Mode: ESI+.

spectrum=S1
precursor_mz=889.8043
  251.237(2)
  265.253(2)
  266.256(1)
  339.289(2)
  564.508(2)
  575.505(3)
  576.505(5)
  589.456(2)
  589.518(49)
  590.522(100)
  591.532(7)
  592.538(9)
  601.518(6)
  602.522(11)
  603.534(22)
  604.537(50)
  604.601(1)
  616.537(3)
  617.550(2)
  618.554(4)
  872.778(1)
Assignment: The ion is C56H106NO6+. The selected precursor is its M+1 isotope peak. Eluted at 730 s. Energy setting: 23.

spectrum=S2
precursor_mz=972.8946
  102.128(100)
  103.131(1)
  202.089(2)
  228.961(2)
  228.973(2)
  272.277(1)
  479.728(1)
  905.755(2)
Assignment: Best ion formula, uncertain: C62H118NO6+. (p = 0.72). Eluted at 730 s. Energy setting: 23.

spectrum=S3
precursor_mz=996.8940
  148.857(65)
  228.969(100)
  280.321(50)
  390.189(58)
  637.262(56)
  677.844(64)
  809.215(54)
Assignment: Best ion formula, uncertain: C64H118NO6+. Much of the strong signal is not assigned to this ion. Eluted at 731 s. Energy setting: 23.

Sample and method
Organism: Homo sapiens
MS platform: Thermo Orbitrap Exploris 240
Preparation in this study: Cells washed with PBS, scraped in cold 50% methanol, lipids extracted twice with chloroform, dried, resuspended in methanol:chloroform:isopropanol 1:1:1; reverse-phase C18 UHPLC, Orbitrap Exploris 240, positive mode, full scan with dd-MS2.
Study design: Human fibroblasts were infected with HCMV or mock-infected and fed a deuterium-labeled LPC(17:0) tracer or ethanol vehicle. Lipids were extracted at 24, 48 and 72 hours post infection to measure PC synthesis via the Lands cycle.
Strain: HFF-hTERT fibroblasts
Treatment: mock infection
Material: cultured fibroblast cells
Time: 24 hours post infection
Project: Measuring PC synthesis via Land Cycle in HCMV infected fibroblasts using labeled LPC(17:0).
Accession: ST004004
